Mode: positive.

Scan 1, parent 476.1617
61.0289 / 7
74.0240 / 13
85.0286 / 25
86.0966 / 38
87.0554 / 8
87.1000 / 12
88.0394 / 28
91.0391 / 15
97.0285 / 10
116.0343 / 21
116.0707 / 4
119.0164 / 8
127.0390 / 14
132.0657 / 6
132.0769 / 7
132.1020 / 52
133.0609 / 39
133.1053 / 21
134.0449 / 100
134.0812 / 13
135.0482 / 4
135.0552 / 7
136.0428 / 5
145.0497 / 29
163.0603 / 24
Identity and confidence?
By mass alone: 163.0603 C6H11O5+, 145.0497 C6H9O4+, 134.0812 C5H12NO3+, 132.1020 C6H14NO2+, 132.0657 C5H10NO3+, 127.0390 C6H7O3+, 116.0343 C4H6NO3+, 97.0285 C5H5O2+, 91.0391 C3H7O3+, 88.0394 C3H6NO2+, 87.0554 C3H7N2O+, 86.0966 C5H12N+, 85.0286 C4H5O2+, 74.0240 C2H4NO2+, 61.0289 C2H5O2+. Possible markers: 163.0603 (hexose oxonium), 86.0966 (leucine or isoleucine immonium). Formula candidates: C24H27N3NaO4S+ (score 0.09, explains 91%). Retention 0.3 min.

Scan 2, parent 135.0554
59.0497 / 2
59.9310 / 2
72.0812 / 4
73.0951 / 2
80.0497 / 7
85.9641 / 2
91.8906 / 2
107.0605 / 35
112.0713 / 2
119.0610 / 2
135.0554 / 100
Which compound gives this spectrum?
Ion C7H7N2O+, likely [M+H]+ of C7H6N2O; structure open. Confidence 0.74. Retention 5.7 min.
Assigned peaks: 80.0497 C5H6N+ (C2HNO lost) | 107.0605 C6H7N2+ (CO lost) | 135.0554 precursor

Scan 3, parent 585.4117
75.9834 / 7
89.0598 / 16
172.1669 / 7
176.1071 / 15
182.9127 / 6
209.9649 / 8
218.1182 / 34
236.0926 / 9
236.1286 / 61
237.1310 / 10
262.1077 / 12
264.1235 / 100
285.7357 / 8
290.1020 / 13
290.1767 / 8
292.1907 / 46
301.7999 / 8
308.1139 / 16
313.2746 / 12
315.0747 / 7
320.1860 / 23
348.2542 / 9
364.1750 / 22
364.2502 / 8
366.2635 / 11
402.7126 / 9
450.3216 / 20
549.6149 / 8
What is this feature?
By mass alone: 89.0598 C4H9O2+. Possible markers: 89.0598 (polyethylene glycol unit). Formula candidates: C31H57N2O8+ (score 0.50, explains 81%). Retention 6.7 min.

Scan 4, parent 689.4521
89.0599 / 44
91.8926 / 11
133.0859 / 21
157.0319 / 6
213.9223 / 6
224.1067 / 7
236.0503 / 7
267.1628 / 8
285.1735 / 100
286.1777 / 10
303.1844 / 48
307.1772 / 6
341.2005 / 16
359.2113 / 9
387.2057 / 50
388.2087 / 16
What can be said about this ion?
By mass alone: 133.0859 C6H13O3+, 89.0599 C4H9O2+. Possible markers: 133.0859 (polyethylene glycol unit), 89.0599 (polyethylene glycol unit). Retention 5.7 min.

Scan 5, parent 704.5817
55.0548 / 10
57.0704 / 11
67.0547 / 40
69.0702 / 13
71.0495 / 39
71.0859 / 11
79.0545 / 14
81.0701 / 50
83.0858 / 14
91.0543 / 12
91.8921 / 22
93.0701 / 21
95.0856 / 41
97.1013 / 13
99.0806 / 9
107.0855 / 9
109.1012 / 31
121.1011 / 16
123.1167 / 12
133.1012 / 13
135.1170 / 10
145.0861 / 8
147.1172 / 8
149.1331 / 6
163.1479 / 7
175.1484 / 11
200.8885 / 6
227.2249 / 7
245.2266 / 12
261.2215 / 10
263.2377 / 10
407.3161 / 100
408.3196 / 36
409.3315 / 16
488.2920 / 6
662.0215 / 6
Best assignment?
Tentative composition C43H78NO6+. Retention 7.6 min.
Assigned peaks: 55.0548 C4H7+ | 57.0704 C4H9+ | 67.0547 C5H7+ | 69.0702 C5H9+ | 71.0495 C4H7O+ | 71.0859 C5H11+ | 79.0545 C6H7+ | 81.0701 C6H9+ | 83.0858 C6H11+ | 91.0543 C7H7+ | 93.0701 C7H9+ | 95.0856 C7H11+ | 97.1013 C7H13+ | 99.0806 C6H11O+ | 107.0855 C8H11+ | 109.1012 C8H13+ | 121.1011 C9H13+ | 123.1167 C9H15+ | 133.1012 C10H13+ | 135.1170 C10H15+ | 145.0861 C7H13O3+ | 147.1172 C11H15+ | 149.1331 C11H17+ | 163.1479 C12H19+ | 175.1484 C13H19+ | 245.2266 C18H29+ | 261.2215 C18H29O+ | 263.2377 C18H31O+ | 407.3161 C25H43O4+ | 409.3315 C25H45O4+

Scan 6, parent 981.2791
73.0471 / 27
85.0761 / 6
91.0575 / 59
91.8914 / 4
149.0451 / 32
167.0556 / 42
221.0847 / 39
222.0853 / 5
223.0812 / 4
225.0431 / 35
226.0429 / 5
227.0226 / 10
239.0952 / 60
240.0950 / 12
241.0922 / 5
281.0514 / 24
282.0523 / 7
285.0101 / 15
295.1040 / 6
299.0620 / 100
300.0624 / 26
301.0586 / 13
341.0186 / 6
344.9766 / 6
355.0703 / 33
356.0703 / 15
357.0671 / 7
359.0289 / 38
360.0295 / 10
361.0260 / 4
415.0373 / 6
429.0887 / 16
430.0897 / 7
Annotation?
By mass alone: 149.0451 C5H9O5+, 85.0761 C4H9N2+. Retention 7.5 min.

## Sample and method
Species: Homo sapiens
MS platform: Q Exactive
Material: human milk
